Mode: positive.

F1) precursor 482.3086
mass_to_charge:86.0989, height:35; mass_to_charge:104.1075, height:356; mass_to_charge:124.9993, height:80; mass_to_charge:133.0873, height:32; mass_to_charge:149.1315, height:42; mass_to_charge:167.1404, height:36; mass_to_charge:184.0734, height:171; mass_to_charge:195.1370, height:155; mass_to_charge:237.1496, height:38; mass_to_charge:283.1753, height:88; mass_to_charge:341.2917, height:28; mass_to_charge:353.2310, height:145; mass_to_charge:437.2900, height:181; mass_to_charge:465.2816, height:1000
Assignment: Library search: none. Ranked ion formulas (unconfirmed): C24H45NNaO7+, score 0.17. Precursor loses NH3 to 465.2816, CH3NO to 437.2900. Fragments with one fitting formula: 104.1075 C5H14NO+. Eluted at 118 s.

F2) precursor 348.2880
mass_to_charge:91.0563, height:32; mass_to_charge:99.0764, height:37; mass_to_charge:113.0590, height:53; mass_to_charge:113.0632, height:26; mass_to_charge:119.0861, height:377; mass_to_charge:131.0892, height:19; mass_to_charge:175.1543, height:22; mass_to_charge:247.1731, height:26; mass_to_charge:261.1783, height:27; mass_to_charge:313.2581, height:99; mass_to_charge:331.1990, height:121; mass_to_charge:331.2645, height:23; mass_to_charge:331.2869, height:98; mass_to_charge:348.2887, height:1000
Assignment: Best ion formula, uncertain: C22H38NO2+. Eluted at 124 s.

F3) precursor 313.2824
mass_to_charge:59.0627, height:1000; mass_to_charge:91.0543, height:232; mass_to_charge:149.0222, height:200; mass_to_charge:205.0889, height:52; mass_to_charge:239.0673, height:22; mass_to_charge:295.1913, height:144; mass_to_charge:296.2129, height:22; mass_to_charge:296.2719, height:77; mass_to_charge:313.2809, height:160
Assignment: Best ion formula, uncertain: C18H37N2O2+. Another ion of the same compound would help confirm this. Much of the strong signal is not assigned to this ion. Eluted at 132 s.

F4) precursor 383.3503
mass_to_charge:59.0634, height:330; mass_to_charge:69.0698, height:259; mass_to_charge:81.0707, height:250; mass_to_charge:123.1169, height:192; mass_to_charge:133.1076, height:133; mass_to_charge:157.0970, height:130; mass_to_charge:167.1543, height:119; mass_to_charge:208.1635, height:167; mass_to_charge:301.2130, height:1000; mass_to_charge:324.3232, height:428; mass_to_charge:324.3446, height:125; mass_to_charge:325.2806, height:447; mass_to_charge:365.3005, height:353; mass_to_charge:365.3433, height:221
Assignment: Best ion formula, uncertain: C24H47O3+. Eluted at 139 s.

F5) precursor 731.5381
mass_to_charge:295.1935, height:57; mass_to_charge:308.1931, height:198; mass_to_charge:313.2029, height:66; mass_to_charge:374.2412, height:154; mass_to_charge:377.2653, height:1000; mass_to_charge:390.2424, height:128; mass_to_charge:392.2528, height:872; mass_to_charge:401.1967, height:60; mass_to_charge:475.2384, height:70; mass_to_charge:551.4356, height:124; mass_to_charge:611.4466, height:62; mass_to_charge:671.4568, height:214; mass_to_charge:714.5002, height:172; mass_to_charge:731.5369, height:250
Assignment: Probably MG 18:2, C21H38O4, as [2M+Na]+. Another ion of the same compound would help confirm this. Eluted at 141 s.

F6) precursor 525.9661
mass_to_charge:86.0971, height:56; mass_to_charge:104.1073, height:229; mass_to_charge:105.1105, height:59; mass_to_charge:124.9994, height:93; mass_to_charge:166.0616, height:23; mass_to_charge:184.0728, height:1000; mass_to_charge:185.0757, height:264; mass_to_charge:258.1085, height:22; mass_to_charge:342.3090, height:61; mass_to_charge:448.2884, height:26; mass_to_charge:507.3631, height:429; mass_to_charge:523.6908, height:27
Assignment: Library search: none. No confident formula. Fragments with one fitting formula: 104.1073 C5H14NO+, 86.0971 C5H12N+. Eluted at 144 s.

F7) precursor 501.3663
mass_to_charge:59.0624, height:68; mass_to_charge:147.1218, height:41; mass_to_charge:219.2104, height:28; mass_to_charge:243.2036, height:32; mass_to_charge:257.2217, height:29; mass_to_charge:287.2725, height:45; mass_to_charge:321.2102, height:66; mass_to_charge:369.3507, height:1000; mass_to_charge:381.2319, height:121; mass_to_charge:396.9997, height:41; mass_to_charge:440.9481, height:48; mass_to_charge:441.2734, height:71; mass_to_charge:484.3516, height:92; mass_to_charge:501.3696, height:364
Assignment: Best ion formula, uncertain: C30H49N2O4+. Another ion of the same compound would help confirm this. Eluted at 184 s.

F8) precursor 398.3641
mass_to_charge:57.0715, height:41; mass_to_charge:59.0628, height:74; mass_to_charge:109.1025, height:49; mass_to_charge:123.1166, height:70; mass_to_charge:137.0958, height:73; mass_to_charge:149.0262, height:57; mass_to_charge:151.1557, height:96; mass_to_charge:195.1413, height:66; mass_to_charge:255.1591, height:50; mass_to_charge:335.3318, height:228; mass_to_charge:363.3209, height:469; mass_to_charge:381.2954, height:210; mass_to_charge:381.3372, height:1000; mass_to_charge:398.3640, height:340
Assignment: Best ion formula, uncertain: C24H48NO3+. Another ion of the same compound would help confirm this. Eluted at 189 s.

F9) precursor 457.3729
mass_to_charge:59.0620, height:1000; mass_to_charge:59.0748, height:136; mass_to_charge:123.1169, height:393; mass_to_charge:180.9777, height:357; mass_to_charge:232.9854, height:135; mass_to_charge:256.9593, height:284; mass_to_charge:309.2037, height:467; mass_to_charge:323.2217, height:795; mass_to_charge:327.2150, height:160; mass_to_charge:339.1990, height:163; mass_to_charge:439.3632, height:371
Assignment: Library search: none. No confident formula. Precursor loses H2O to 439.3632. Fragments with one fitting formula: 123.1169 C9H15+. Eluted at 194 s.

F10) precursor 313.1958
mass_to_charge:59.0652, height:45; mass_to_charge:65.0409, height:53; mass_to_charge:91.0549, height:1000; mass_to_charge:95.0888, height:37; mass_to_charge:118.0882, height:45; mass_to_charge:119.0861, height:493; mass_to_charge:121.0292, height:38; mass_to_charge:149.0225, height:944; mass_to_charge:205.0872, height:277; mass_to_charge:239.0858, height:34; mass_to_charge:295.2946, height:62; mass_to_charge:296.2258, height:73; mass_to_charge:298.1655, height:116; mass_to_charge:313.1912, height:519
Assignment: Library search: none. No confident formula. Fragments with one fitting formula: 119.0861 C9H11+, 91.0549 C7H7+. Eluted at 201 s.

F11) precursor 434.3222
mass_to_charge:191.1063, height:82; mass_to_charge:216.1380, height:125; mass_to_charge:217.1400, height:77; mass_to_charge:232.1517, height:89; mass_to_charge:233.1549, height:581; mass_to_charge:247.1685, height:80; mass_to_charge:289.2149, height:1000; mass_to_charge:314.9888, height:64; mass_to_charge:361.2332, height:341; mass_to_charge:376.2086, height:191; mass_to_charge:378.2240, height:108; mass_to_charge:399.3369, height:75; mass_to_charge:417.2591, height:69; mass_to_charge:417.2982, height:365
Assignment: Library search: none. Ranked ion formulas (unconfirmed): C21H44N3O6+, score 0.12. Precursor loses NH3 to 417.2982. Eluted at 204 s.

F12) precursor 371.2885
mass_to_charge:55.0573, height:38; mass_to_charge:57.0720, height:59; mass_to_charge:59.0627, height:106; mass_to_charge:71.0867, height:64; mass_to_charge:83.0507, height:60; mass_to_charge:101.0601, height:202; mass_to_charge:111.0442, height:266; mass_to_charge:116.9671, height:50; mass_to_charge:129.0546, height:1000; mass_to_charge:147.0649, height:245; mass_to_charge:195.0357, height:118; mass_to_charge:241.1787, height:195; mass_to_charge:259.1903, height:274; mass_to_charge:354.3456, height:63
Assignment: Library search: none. Ranked ion formulas (unconfirmed): C20H39N2O4+, score 0.45. Fragments with one fitting formula: 101.0601 C5H9O2+. Eluted at 212 s.

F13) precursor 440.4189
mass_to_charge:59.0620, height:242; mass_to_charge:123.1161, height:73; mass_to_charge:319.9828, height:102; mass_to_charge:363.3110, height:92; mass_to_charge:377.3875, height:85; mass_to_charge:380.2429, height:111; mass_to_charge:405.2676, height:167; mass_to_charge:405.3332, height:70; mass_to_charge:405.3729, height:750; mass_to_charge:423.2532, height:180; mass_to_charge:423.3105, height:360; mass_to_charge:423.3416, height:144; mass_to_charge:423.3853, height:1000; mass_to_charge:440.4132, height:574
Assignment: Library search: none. No confident formula. Fragments with one fitting formula: 123.1161 C9H15+. Eluted at 212 s.

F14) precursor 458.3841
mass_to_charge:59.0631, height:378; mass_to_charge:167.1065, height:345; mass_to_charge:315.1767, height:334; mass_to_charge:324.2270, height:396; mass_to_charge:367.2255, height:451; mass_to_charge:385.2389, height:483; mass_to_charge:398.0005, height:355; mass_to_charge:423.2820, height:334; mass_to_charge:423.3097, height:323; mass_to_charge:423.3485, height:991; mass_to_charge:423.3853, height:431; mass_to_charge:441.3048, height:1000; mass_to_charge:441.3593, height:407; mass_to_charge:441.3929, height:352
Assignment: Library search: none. No confident formula. Precursor loses NH3 to 441.3593, H2O + NH3 to 423.3485. Eluted at 218 s.

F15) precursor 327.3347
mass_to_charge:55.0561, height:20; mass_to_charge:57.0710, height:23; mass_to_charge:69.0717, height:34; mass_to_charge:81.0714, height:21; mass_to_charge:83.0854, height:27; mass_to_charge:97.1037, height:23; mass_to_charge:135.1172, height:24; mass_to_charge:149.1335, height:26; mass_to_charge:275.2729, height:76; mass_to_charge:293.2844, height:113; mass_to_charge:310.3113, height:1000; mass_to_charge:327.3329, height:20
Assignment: Best ion formula, uncertain: C20H43N2O+. Another ion of the same compound would help confirm this. Eluted at 221 s.

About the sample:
Organism or sample type: Mus musculus
Genotype: db/db diabetic
Material: Plasma
Health: diabetic
Method: positive ion mode
Dataset: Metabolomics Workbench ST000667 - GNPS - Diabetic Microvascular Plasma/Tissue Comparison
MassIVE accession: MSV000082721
